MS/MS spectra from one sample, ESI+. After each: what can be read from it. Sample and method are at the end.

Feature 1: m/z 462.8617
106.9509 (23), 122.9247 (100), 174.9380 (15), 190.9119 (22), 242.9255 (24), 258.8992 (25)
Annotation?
Reads as inorganic or metal-containing ion. tR 1.8 min.

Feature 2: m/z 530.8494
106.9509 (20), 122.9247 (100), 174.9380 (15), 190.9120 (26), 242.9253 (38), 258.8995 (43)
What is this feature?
Reads as inorganic or metal-containing ion. tR 1.8 min.

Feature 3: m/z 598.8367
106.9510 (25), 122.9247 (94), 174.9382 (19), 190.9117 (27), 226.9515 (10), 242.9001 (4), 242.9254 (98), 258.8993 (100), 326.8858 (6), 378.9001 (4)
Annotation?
Reads as inorganic or metal-containing ion. tR 1.8 min.

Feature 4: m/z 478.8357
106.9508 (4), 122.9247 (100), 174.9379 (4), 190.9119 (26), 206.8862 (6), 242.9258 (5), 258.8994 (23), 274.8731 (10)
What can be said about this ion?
Reads as inorganic or metal-containing ion. tR 1.8 min.

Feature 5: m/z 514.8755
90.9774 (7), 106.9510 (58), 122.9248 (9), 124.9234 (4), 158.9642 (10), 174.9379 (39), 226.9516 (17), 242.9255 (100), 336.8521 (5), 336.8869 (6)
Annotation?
Reads as inorganic or metal-containing ion. tR 1.8 min.

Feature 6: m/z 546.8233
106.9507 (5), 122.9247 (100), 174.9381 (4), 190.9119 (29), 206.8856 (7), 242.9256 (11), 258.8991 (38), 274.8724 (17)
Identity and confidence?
Reads as inorganic or metal-containing ion. tR 1.8 min.

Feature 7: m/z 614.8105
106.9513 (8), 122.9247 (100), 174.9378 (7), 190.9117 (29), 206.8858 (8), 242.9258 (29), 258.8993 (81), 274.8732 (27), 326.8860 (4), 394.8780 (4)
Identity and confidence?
Reads as inorganic or metal-containing ion. tR 1.8 min.

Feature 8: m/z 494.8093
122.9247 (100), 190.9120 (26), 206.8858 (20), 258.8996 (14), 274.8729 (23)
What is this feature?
Reads as inorganic or metal-containing ion. tR 1.8 min.

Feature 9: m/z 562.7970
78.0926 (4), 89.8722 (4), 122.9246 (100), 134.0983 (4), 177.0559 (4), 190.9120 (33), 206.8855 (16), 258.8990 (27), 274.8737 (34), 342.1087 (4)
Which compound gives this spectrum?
Reads as inorganic or metal-containing ion. tR 1.8 min.

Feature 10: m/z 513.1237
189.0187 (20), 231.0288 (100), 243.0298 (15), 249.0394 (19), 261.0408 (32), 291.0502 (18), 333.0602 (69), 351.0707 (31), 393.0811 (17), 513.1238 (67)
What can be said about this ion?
Mass differences fit C6H10O5 to 351.0707, C6H12O6 to 333.0602, C12H20O10 to 189.0187. Tentative formulas, best first: C16H26N4O13P+ (score 0.46, explains 100%). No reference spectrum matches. tR 1.9 min.

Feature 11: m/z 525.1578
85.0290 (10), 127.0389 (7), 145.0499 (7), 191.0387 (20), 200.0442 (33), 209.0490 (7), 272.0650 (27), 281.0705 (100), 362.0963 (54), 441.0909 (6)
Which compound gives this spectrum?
Small ions: 145.0499 C6H9O4+, 127.0389 C6H7O3+, 85.0290 C4H5O2+. Formula: undetermined. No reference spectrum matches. tR 1.9 min.

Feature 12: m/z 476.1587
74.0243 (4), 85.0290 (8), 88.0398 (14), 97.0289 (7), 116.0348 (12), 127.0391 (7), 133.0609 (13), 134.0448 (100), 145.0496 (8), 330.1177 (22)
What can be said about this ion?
Small ions: 145.0496 C6H9O4+, 127.0391 C6H7O3+, 116.0348 C4H6NO3+, 97.0289 C5H5O2+, 88.0398 C3H6NO2+, 85.0290 C4H5O2+. Formula: undetermined. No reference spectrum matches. tR 1.9 min.

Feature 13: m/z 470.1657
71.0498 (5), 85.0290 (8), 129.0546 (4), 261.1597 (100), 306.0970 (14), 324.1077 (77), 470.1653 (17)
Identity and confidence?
Likely formula C21H27NO11 ([M+H]+, ion C21H28NO11+). tR 1.9 min.

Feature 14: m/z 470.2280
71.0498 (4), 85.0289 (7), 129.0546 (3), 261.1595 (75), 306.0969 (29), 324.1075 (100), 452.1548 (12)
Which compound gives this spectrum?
Tentative composition C25H32N3O6+. A better scan would help confirm this. tR 1.9 min.

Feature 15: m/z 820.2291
164.0705 (16, C9H10NO2+), 210.0759 (100, C10H12NO4+), 287.0548 (61, C15H11O6+), 449.1077 (22, C21H21O11+)
What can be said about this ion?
Tentative composition C37H42NO20+. tR 2.0 min.

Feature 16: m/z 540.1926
139.0395 (3), 152.0707 (21, C8H10NO2+), 181.0495 (29, C9H9O4+), 198.0760 (100, C9H12NO4+), 210.0762 (3)
Annotation?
Tentative composition C21H34NO15+. A better scan would help confirm this. tR 2.0 min.

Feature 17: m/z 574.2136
136.0616 (6), 139.0394 (4), 152.0706 (28, C8H10NO2+), 181.0494 (33, C9H9O4+), 198.0760 (100, C9H12NO4+), 210.0758 (6, C10H12NO4+), 224.0915 (4, C11H14NO4+)
Best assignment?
Tentative composition C25H36NO14+. tR 2.3 min.

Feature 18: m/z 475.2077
206.1170 (5, C12H16NO2+), 208.0599 (5, C10H10NO4+), 252.1228 (100, C13H18NO4+), 278.1385 (7, C15H20NO4+), 475.2065 (14, precursor)
Annotation?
Likely formula C24H30N2O8 ([M+H]+, ion C24H31N2O8+). tR 3.4 min.

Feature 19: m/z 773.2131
71.0498 (6, C4H7O+), 85.0290 (13, C4H5O2+), 129.0548 (5, C6H9O3+), 303.0497 (100, C15H11O7+), 465.1028 (27, C21H21O12+)
Annotation?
Likely formula C33H40O21 ([M+H]+, ion C33H41O21+). Class: Flavonoids. tR 3.5 min.
Structure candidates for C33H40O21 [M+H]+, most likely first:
  0.08 CC1OC(OC2C(Oc3c(-c4ccc(O)c(O)c4)oc4cc(OC5OC(CO)C(O)C(O)C5O)cc(O)c4c3=O)OC(CO)C(O)C2O)C(O)C(O)C1O
  0.04 CC1OC(OCC2OC(Oc3c(-c4ccc(O)cc4)oc4cc(O)c(OC5OC(CO)C(O)C(O)C5O)c(O)c4c3=O)C(O)C(O)C2O)C(O)C(O)C1O
  0.03 CC1OC(OCC2OC(Oc3cc(O)c4c(=O)c(OC5OC(CO)C(O)C(O)C5O)c(-c5ccc(O)c(O)c5)oc4c3)C(O)C(O)C2O)C(O)C(O)C1O
  0.85 other

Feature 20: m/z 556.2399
131.0492 (72, C9H7O+), 137.0597 (82, C8H9O2+), 151.0753 (25, C9H11O2+), 161.0597 (100, C10H9O2+), 163.0753 (97, C10H11O2+), 175.0754 (23, C11H11O2+), 179.0702 (46, C10H11O3+), 187.0753 (19, C12H11O2+), 205.0860 (21, C12H13O3+), 311.1268 (28)
Annotation?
Tentatively COc1cc(C(OC2OC(CO)C(O)C(O)C2O)C(CO)Oc2ccc(C=CCO)cc2OC)ccc1O or a related isomer (C26H34O12, [M+NH4]+). tR 3.5 min.
Structure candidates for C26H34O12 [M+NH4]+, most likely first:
  0.30 Citrusin A, COc1cc(C=CCO)ccc1OC(CO)C(O)c1ccc(OC2OC(CO)C(O)C(O)C2O)c(OC)c1
  0.13 COc1ccc(C(OC2OC(CO)C(O)C(O)C2O)C(CO)Oc2ccc(C=CCO)cc2OC)cc1O
  0.11 COc1cc(C(OC2OC(CO)C(O)C(O)C2O)C(CO)Oc2ccc(C=CCO)cc2OC)ccc1O
  0.07 COc1cc(C(O)C(CO)Oc2ccc(C=CCOC3OC(CO)C(O)C(O)C3O)cc2OC)ccc1O
  0.07 COc1cc(C(O)C(COC2OC(CO)C(O)C(O)C2O)Oc2ccc(C=CCO)cc2OC)ccc1O
  0.32 other

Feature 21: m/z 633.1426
309.0362 (8, C15H10NaO6+), 325.0311 (10, C15H10NaO7+), 331.0992 (14, C12H20NaO9+), 336.7664 (3), 336.8005 (5), 471.0899 (95, C21H20NaO11+), 633.1422 (100, precursor)
Identity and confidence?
[M+Na]+ of C27H30O16; probably Luteolin-7,3'-di-O-glucoside, O=c1cc(-c2ccc(O)c(OC3OC(CO)C(O)C(O)C3O)c2)oc2cc(OC3OC(CO)C(O)C(O)C3O)cc(O)c12 or a near isomer. Class: Flavonoids. tR 3.6 min.

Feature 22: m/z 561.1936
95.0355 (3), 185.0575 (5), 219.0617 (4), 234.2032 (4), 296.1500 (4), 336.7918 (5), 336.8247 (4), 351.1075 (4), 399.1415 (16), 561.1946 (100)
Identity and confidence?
Tentative composition C26H34NaO12+. tR 3.6 min.

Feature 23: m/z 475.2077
206.1175 (7, C12H16NO2+), 208.0605 (15, C10H10NO4+), 232.1332 (3), 252.1228 (100, C13H18NO4+), 278.1382 (17, C15H20NO4+), 475.2061 (22, precursor)
What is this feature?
Likely formula C24H30N2O8 ([M+H]+, ion C24H31N2O8+). tR 3.8 min.

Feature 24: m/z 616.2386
289.0867 (3, C19H13O3+), 321.1112 (11, C20H17O4+), 323.1279 (3, C20H19O4+), 392.1860 (4, C24H26NO4+), 424.1762 (8, C24H26NO6+), 436.1753 (53, C25H26NO6+), 454.1859 (22, C25H28NO7+), 586.2258 (5), 598.2269 (8, C31H36NO11+), 616.2384 (100, precursor)
Annotation?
Tentative composition C31H38NO12+. tR 3.8 min.

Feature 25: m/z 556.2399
119.0493 (16, C8H7O+), 131.0492 (90, C9H7O+), 137.0597 (67, C8H9O2+), 151.0754 (24, C9H11O2+), 161.0597 (100, C10H9O2+), 163.0753 (96, C10H11O2+), 175.0751 (22, C11H11O2+), 179.0701 (46, C10H11O3+), 205.0862 (18, C12H13O3+), 311.1277 (26)
Best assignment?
Tentatively COc1cc(C(OC2OC(CO)C(O)C(O)C2O)C(CO)Oc2ccc(C=CCO)cc2OC)ccc1O or a related isomer (C26H34O12, [M+NH4]+). tR 3.9 min.
Structure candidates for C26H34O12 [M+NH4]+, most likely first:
  0.30 Citrusin A, COc1cc(C=CCO)ccc1OC(CO)C(O)c1ccc(OC2OC(CO)C(O)C(O)C2O)c(OC)c1
  0.13 COc1ccc(C(OC2OC(CO)C(O)C(O)C2O)C(CO)Oc2ccc(C=CCO)cc2OC)cc1O
  0.11 COc1cc(C(OC2OC(CO)C(O)C(O)C2O)C(CO)Oc2ccc(C=CCO)cc2OC)ccc1O
  0.07 COc1cc(C(O)C(CO)Oc2ccc(C=CCOC3OC(CO)C(O)C(O)C3O)cc2OC)ccc1O
  0.07 COc1cc(C(O)C(COC2OC(CO)C(O)C(O)C2O)Oc2ccc(C=CCO)cc2OC)ccc1O
  0.32 other

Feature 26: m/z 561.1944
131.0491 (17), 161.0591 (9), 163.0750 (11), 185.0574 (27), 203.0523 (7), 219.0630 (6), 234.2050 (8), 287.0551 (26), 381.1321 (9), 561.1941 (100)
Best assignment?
Mass differences fit C6H12O6 to 381.1321. Formula: undetermined. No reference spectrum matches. tR 4.0 min.

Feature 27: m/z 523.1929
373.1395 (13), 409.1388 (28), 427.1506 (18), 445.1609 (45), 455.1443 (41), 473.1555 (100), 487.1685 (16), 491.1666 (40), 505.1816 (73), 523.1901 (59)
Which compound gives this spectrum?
Mass differences fit H2O to 505.1816, CH4O to 491.1666. Tentative formulas, best first: C24H31N2O11+ (score 0.64, explains 92%). If C24H31N2O11+: fragments: 505.1816 C24H29N2O10+, 491.1666 C23H27N2O10+, 473.1555 C23H25N2O9+, 455.1443 C23H23N2O8+, 445.1609 C22H25N2O8+, 427.1506 C22H23N2O7+, 409.1388 C22H21N2O6+, 373.1395 C19H21N2O6+. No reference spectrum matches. tR 4.0 min.

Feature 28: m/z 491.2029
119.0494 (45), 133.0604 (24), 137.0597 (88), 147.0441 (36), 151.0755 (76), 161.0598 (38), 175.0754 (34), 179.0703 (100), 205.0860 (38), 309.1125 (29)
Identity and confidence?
Tentative formulas, best first: C24H31N2O9+ (score 0.42, explains 94%). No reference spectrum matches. tR 4.0 min.

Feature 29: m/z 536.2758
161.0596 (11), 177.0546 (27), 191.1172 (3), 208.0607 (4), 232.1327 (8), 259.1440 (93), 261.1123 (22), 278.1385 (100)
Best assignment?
Tentative formulas, best first: C30H38N3O6+ (score 0.37, explains 88%). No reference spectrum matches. tR 4.1 min.

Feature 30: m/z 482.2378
208.0603 (61, C10H10NO4+), 344.1850 (13, C20H26NO4+), 372.1799 (11, C21H26NO5+), 402.2281 (6, C23H32NO5+), 418.2230 (8, C23H32NO6+), 419.0759 (25), 446.2156 (17), 464.2272 (100, C24H34NO8+), 465.0826 (10), 482.2322 (15)
Which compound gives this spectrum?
Tentative composition C24H36NO9+. tR 4.1 min.

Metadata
Organism: Baptisia
Mass spectrometer: Orbitrap Fusion
Study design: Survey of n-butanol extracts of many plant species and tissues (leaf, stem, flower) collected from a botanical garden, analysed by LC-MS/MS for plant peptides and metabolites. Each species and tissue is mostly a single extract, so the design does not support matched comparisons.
Setting: botanical garden, adult live plants
Study: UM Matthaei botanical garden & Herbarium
Keywords: Plant peptides
